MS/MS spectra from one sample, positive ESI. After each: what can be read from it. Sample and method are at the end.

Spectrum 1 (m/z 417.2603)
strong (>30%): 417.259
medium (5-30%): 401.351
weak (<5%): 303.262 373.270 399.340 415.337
Ion formula probably C23H38NaO5+. This scan alone may not settle the call. Eluted at 6.8 min.

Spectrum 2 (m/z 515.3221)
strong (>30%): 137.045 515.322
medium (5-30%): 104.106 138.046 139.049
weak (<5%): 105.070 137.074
Low-mass fragments fit 139.049 C6H7N2O2+, 104.106 C5H14NO+. Eluted at 6.9 min.

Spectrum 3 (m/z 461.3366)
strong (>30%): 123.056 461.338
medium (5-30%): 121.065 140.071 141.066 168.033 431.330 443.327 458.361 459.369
Ion formula probably C27H45N2O4+. This scan alone may not settle the call. Eluted at 7.0 min.

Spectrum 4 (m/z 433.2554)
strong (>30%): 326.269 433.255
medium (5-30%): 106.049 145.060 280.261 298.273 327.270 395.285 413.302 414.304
Low-mass fragments fit 145.060 C5H9N2O3+, 106.049 C3H8NO3+. Eluted at 7.0 min.

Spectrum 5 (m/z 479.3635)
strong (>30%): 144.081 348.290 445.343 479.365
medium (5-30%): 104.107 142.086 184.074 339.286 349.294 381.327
Low-mass fragments fit 144.081 C10H10N+, 104.107 C5H14NO+. Often a marker: 104.107 (choline); isomers are possible. Eluted at 7.2 min.

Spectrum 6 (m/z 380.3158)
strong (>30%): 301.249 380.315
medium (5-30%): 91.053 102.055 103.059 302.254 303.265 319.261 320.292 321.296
Ion formula probably C23H42NO3+. Eluted at 7.2 min.

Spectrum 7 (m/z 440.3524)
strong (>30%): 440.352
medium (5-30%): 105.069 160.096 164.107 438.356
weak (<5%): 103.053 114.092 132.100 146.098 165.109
Low-mass fragments fit 105.069 C8H9+, 103.053 C8H7+. Eluted at 7.3 min.

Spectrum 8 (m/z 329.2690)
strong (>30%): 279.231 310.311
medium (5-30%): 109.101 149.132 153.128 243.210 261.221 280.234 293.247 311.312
Ion formula probably C19H37O4+. Estimated probability 0.88. Eluted at 7.3 min.
Candidates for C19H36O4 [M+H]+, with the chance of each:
- methyl 8-[5-(1-hydroxyhexyl)oxolan-2-yl]octanoate, CCCCCC(O)C1CCC(CCCCCCCC(=O)OC)O1: 0.05
- 18-methoxy-18-oxooctadecanoic acid, COC(=O)CCCCCCCCCCCCCCCCC(=O)O: 0.04
- methyl 7-[3-(1-hydroxynonyl)oxiran-2-yl]heptanoate, CCCCCCCCC(O)C1OC1CCCCCCC(=O)OC: 0.04
- methyl 8-[3-(2-hydroxyoctyl)oxiran-2-yl]octanoate, CCCCCCC(O)CC1OC1CCCCCCCC(=O)OC: 0.03
- not listed: 0.84
Peak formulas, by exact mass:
- 109.101 = C8H13+
- 149.132 = C11H17+
- 153.128 = C10H17O+
- 243.210 = C18H27+ (CH10O4 lost)
- 261.221 = C18H29O+ (CH8O3 lost)
- 279.231 = C18H31O2+ (CH6O2 lost)
- 293.247 = C19H33O2+ (2 H2O lost)

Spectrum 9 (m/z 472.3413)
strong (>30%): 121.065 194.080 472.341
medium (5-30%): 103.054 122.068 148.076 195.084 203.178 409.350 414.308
Ion formula probably C29H46NO4+. Estimated probability 0.79. Eluted at 7.3 min.
Peak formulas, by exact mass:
- 103.054 = C8H7+
- 121.065 = C8H9O+
- 148.076 = C9H10NO+
- 194.080 = C10H12NO3+
- 203.178 = C15H23+
- 472.341 = C29H46NO4+ precursor

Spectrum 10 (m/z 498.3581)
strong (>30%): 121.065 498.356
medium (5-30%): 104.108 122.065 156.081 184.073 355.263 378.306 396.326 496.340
Low-mass fragments fit 156.081 C11H10N+, 121.065 C8H9O+, 104.108 C5H14NO+. Often a marker: 104.108 (choline); isomers are possible. Eluted at 7.4 min.

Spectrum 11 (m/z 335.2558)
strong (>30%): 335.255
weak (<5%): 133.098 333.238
C19H36NaO3+; most likely C19H36O3 as [M+Na]+. No structure assigned. This ion alone may not settle the call. Estimated probability 0.84. Eluted at 7.5 min.

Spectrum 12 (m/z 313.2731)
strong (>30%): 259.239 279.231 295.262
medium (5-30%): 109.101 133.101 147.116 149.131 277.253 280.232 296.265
C19H37O3+; most likely C19H36O3 as [M+H]+. No structure assigned. Estimated probability 0.86. Eluted at 7.5 min.
Peak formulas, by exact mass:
- 109.101 = C8H13+
- 133.101 = C10H13+
- 147.116 = C11H15+
- 277.253 = C19H33O+ (2 H2O lost)
- 279.231 = C18H31O2+ (CH6O lost)
- 295.262 = C19H35O2+ (H2O lost)

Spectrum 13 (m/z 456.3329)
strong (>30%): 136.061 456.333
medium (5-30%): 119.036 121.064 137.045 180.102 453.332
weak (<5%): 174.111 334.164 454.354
Formula candidates: C25H46NO6+ 0.64. Assuming C25H46NO6+: main product ions: 180.102 C10H14NO2+, 174.111 C8H16NO3+, 137.045 C4H9O5+, 136.061 C4H10NO4+, 121.064 C8H9O+. Eluted at 7.6 min.

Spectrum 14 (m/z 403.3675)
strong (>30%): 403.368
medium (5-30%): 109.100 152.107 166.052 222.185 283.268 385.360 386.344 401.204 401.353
Ion formula probably C26H47N2O+. This scan alone may not settle the call. Eluted at 7.7 min.

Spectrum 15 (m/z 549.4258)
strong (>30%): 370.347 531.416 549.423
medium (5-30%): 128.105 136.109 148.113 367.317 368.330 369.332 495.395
Ion formula probably C32H57N2O5+. Estimated probability 0.58. Eluted at 7.9 min.
Candidates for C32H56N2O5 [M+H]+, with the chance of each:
- CCOC(=O)C(CCCCN)NC(=O)CCC(C)C1CCC2C3C(O)CC4CC(O)CCC4(C)C3CCC12C: 0.15
- CCCCCCCC(O)CCCCCCC(C(=O)O)C(O)C1CCC2C(CC3=CCNC(N)=C3)CCC2(O)C1: 0.05
- not listed: 0.80
Peak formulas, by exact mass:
- 148.113 = C10H14N+
- 368.330 = C26H42N+
- 370.347 = C26H44N+
- 495.395 = C32H51N2O2+ (3 H2O lost)
- 531.416 = C32H55N2O4+ (H2O lost)
- 549.423 = C32H57N2O5+ precursor

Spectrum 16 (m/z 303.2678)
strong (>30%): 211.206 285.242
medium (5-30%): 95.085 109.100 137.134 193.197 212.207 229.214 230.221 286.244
Ion formula probably C21H35O+. This ion alone may not settle the call. Some main peaks are unassigned, so the spectrum may be mixed. Eluted at 7.9 min.

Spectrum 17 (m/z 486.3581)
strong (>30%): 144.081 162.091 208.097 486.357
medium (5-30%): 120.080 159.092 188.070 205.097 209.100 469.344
Ion formula probably C30H48NO4+. Estimated probability 0.50. Eluted at 8.1 min.
Peak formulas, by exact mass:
- 120.080 = C8H10N+
- 144.081 = C10H10N+
- 162.091 = C10H12NO+
- 188.070 = C11H10NO2+
- 208.097 = C11H14NO3+
- 486.357 = C30H48NO4+ precursor

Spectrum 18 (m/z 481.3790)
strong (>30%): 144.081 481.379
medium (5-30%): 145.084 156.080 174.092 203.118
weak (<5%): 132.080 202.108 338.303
C31H49N2O2+; most likely C31H48N2O2 as [M+H]+. No structure assigned. Estimated probability 0.85. Eluted at 8.1 min.
Peak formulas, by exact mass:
- 132.080 = C9H10N+
- 144.081 = C10H10N+
- 156.080 = C11H10N+
- 203.118 = C12H15N2O+
- 338.303 = C21H40NO2+
- 481.379 = C31H49N2O2+ precursor

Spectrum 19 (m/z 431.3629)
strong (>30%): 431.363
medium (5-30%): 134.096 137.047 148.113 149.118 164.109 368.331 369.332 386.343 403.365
Ion formula probably C27H47N2O2+. Estimated probability 0.51. Eluted at 8.2 min.
Candidates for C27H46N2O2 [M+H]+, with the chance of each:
- Solanocapsine, CC1CNC2C(C)C3C(CC4C5CCC6CC(N)CCC6(C)C5CCC43C)OC2(O)C1: 0.22
- not listed: 0.78
Peak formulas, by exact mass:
- 134.096 = C9H12N+
- 137.047 = C7H7NO2+•
- 148.113 = C10H14N+
- 368.331 = C26H42N+ (CH5NO2 lost)
- 386.343 = C26H44NO+ (CH3NO lost)
- 431.363 = C27H47N2O2+ precursor

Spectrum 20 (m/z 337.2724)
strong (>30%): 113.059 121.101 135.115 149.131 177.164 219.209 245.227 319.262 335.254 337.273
Ion formula probably C21H37O3+. Estimated probability 0.66. Eluted at 8.2 min.
Candidates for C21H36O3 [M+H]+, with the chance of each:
- Pregnanetriol, CC(O)C1(O)CCC2C3CCC4CC(O)CCC4(C)C3CCC21C: 0.30
- not listed: 0.70
Peak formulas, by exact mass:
- 113.059 = C6H9O2+
- 121.101 = C9H13+
- 177.164 = C13H21+
- 219.209 = C16H27+
- 245.227 = C18H29+ (C3H8O3 lost)
- 319.262 = C21H35O2+ (H2O lost)
- 337.273 = C21H37O3+ precursor

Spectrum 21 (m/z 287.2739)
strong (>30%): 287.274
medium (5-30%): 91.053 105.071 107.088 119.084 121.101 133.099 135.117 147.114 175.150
Ion formula C21H35+; adduct and structure open. This ion alone may not settle the call. Eluted at 8.3 min.

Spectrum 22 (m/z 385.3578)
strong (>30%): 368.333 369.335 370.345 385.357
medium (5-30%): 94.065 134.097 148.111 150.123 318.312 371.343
Low-mass fragments fit 150.123 C5H16N3O2+, 134.097 C9H12N+, 94.065 C6H8N+. Eluted at 8.4 min.

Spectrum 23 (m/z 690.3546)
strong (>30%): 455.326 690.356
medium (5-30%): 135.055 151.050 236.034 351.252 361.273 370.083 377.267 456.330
No annotation. Eluted at 8.6 min.

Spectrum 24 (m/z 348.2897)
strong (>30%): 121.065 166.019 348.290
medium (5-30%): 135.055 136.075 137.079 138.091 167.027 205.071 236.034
Ion formula probably C22H38NO2+. Likely class: Phenols. Estimated probability 0.88. Eluted at 8.6 min.
Peak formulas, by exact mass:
- 121.065 = C8H9O+
- 136.075 = C8H10NO+
- 138.091 = C8H12NO+
- 348.290 = C22H38NO2+ precursor

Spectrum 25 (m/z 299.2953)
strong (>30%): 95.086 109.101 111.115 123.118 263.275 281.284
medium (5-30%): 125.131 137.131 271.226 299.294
Ion formula probably C19H39O2+. This ion alone may not settle the call. Estimated probability 0.76. Eluted at 8.8 min.
Peak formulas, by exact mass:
- 95.086 = C7H11+
- 109.101 = C8H13+
- 125.131 = C9H17+
- 137.131 = C10H17+
- 281.284 = C19H37O+ (H2O lost)

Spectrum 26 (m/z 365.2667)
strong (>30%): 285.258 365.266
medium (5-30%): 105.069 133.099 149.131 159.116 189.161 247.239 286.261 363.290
Ion formula probably C22H37O4+. Eluted at 8.9 min.

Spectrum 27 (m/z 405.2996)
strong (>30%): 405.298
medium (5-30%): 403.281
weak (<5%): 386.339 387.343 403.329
Ion formula probably C25H41O4+. This scan alone may not settle the call. Eluted at 9.1 min.

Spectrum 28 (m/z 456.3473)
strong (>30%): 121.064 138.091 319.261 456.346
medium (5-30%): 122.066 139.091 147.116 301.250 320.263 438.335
C29H46NO3+; most likely C29H45NO3 as [M+H]+. No structure assigned. Estimated probability 0.84. Eluted at 9.2 min.
Peak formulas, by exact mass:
- 121.064 = C8H9O+
- 138.091 = C8H12NO+
- 147.116 = C11H15+
- 319.261 = C21H35O2+
- 438.335 = C29H44NO2+ (H2O lost)
- 456.346 = C29H46NO3+ precursor

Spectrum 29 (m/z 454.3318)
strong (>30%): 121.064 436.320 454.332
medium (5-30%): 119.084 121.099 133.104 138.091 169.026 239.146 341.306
C29H44NO3+; most likely C29H43NO3 as [M+H]+. No structure assigned. Eluted at 9.3 min.

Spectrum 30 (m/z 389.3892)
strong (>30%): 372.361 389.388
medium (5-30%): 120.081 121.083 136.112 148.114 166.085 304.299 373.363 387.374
Ion formula probably C26H49N2+. Eluted at 9.3 min.

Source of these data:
Source: Homo sapiens
Instrument: maXis
Study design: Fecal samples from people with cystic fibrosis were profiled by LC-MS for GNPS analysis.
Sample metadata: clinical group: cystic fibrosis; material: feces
Title: CF Fecal study
Tags: cystic fibrosis, fecal
